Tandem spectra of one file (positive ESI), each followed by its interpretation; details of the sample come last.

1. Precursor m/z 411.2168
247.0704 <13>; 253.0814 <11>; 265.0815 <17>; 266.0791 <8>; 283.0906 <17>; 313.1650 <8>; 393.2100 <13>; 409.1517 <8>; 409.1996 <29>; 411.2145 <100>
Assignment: Unknown. RT = 3.8 min

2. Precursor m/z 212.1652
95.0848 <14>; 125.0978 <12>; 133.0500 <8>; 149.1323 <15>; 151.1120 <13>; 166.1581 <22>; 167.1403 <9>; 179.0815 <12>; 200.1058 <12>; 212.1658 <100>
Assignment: Small ions: 166.1581 C11H20N+, 151.1120 C10H15O+, 149.1323 C11H17+, 95.0848 C7H11+. RT = 3.8 min

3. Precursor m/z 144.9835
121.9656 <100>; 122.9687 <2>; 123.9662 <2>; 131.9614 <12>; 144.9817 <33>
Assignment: Tentative composition C5H2N2NaS+. This spectrum alone may not be enough to confirm it. Some main peaks are unassigned, so the spectrum may be mixed. RT = 4.0 min

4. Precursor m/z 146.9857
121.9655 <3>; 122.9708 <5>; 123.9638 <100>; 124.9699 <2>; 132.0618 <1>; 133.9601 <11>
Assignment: Reads as inorganic or metal-containing ion. Confidence 0.80. RT = 4.2 min

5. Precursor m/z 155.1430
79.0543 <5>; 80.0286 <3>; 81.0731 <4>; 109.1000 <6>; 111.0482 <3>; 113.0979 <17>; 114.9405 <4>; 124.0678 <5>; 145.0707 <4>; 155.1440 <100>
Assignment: Likely formula C10H18O ([M+H]+, ion C10H19O+). RT = 4.2 min

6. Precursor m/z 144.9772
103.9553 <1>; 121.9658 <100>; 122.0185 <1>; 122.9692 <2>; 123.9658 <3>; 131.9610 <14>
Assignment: Reads as inorganic or metal-containing ion. Confidence 0.80. RT = 4.2 min

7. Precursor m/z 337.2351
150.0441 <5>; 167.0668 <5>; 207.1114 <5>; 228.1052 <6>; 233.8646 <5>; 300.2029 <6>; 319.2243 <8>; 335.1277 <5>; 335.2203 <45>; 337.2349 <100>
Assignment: Tentative composition C20H33O4+. A better scan would help confirm this. RT = 4.2 min

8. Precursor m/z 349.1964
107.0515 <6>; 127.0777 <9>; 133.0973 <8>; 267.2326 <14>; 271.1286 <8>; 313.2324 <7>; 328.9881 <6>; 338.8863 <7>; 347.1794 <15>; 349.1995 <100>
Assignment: Unassigned. RT = 4.3 min

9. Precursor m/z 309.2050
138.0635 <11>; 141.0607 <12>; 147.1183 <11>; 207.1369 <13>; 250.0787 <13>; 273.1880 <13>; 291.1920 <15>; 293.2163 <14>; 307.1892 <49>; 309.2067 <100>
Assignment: Tentative composition C18H29O4+. A better scan would help confirm this. RT = 4.4 min

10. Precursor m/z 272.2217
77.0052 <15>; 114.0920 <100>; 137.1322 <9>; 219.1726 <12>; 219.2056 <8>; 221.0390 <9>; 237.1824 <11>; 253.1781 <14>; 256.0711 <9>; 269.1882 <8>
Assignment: Likely formula C15H29NO3 ([M+H]+, ion C15H30NO3+). Likely class: Fatty Acyls. Confidence 0.84. RT = 4.4 min.
Structure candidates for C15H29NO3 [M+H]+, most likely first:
  0.17 6-(7-methyloctanoylamino)hexanoic acid, CC(C)CCCCCC(=O)NCCCCCC(=O)O
  0.09 6-(nonanoylamino)hexanoic acid, CCCCCCCCC(=O)NCCCCCC(=O)O
  0.74 none of these
Fragment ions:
  114.0920 C6H12NO+ (C9H18O2 lost)
  137.1322 C10H17+ (C5H13NO3 lost)
  219.1726 C15H23O+ (2 H2O + NH3 lost)

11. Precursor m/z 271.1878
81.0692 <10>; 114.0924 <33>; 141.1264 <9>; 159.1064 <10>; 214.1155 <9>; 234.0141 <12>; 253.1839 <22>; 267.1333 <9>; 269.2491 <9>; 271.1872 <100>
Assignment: Small ions: 81.0692 C6H9+. RT = 4.5 min

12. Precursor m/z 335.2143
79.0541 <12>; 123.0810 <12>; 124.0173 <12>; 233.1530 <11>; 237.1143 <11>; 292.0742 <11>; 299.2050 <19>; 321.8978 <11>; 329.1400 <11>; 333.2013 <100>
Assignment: Small ions: 123.0810 C8H11O+, 79.0541 C6H7+. RT = 4.5 min

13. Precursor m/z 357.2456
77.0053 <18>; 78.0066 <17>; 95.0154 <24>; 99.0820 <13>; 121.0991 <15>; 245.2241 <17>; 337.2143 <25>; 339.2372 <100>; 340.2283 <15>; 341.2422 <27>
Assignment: Unassigned. RT = 4.5 min

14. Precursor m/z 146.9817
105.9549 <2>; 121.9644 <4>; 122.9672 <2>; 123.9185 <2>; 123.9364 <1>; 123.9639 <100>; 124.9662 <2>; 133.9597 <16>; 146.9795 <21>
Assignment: Reads as inorganic or metal-containing ion. Confidence 0.80. RT = 4.5 min

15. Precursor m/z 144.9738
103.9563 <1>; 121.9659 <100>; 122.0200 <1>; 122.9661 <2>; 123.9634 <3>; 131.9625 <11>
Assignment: Reads as inorganic or metal-containing ion. Confidence 0.80. RT = 4.6 min

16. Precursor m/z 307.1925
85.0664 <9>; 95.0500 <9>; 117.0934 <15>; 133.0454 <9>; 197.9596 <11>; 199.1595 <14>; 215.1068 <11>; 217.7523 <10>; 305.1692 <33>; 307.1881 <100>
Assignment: Small ions: 95.0500 C6H7O+. RT = 4.6 min

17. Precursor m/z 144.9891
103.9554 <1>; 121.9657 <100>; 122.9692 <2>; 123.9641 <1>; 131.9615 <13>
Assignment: Reads as inorganic or metal-containing ion. Confidence 0.80. RT = 4.6 min

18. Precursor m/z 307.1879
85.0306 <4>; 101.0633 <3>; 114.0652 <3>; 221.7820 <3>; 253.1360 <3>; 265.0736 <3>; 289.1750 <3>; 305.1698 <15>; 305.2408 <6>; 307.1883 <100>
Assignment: Tentative composition C16H28NaO4+. RT = 4.6 min

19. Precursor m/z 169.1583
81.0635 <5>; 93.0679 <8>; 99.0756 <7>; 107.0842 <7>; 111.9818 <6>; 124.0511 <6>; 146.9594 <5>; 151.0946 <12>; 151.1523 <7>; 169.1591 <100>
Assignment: Tentative composition C11H21O+. May be an in-source fragment. RT = 4.7 min

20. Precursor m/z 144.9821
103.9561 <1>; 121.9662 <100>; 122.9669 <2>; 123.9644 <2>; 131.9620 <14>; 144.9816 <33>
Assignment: Reads as inorganic or metal-containing ion. Confidence 0.80. RT = 4.7 min

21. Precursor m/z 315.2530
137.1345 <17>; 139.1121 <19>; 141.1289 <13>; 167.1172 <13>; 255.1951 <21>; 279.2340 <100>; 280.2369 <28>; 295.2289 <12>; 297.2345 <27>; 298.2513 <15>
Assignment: Composition C18H35O4+; not identified further. A better scan would help confirm this. RT = 4.8 min

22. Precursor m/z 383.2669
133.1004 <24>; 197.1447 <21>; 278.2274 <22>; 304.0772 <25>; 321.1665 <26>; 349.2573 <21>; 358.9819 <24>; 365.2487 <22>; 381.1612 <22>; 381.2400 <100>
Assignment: Small ions: 133.1004 C10H13+. RT = 4.9 min

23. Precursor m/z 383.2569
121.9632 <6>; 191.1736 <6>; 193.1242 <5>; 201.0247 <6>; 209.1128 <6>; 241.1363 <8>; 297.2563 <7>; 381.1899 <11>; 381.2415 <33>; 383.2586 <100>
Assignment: Tentative composition C25H35O3+. A better scan would help confirm this. RT = 4.9 min

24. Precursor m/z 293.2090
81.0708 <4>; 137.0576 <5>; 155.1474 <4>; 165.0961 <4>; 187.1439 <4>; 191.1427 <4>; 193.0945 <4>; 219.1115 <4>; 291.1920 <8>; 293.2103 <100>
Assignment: Composition C18H29O3+; not identified further. A better scan would help confirm this. RT = 5.0 min

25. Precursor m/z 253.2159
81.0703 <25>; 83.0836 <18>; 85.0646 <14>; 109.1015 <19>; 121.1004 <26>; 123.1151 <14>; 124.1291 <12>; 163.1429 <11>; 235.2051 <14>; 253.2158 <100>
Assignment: Composition C16H29O2+; not identified further. RT = 5.0 min

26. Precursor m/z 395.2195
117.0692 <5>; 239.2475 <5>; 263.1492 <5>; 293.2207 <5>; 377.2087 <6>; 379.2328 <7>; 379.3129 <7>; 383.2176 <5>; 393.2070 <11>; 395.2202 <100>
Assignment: Neutral losses: H2O to 377.2087. Small ions: 117.0692 C9H9+. RT = 5.1 min

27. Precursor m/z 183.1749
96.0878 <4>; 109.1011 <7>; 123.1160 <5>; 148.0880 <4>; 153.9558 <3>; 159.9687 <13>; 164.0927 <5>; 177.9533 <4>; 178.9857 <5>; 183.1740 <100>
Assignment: Composition C12H23O+; not identified further. A better scan would help confirm this. RT = 5.1 min

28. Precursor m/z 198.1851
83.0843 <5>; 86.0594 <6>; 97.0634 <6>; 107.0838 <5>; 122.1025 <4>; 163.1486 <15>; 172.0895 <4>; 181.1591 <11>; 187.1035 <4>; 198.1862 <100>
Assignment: Likely formula C12H23NO ([M+H]+, ion C12H24NO+). RT = 5.2 min

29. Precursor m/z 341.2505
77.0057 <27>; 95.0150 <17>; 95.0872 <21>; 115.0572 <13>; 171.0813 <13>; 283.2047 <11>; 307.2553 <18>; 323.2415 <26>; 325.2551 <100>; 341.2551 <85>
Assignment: Formula candidates: C20H37O2S+, score 0.08. RT = 5.2 min

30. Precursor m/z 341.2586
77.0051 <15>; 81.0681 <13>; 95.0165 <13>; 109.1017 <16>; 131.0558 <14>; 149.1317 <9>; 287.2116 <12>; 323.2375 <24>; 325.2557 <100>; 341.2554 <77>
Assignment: Small ions: 149.1317 C11H17+, 109.1017 C8H13+. RT = 5.2 min

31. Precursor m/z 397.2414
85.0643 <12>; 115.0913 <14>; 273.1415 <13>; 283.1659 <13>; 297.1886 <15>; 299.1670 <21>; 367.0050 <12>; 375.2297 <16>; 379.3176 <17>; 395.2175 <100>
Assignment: Unknown. RT = 5.3 min

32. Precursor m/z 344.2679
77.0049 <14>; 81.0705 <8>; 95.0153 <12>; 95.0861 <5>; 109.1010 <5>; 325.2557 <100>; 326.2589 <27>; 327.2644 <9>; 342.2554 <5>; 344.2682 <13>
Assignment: Small ions: 95.0861 C7H11+, 81.0705 C6H9+. RT = 5.3 min

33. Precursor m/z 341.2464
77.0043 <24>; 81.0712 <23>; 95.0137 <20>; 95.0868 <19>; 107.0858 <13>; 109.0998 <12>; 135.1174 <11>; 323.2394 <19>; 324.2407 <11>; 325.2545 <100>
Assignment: Small ions: 135.1174 C10H15+, 107.0858 C8H11+. RT = 5.4 min

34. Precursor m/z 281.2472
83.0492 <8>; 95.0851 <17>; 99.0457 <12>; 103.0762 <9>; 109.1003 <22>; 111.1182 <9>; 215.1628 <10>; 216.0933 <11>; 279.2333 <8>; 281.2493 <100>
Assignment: Small ions: 109.1003 C8H13+, 95.0851 C7H11+. RT = 5.5 min

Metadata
MS platform: maXis
Study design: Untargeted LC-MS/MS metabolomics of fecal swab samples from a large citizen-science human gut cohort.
Run type: blank
Dataset: AmericanGut3K dataset
Keywords: Fecal
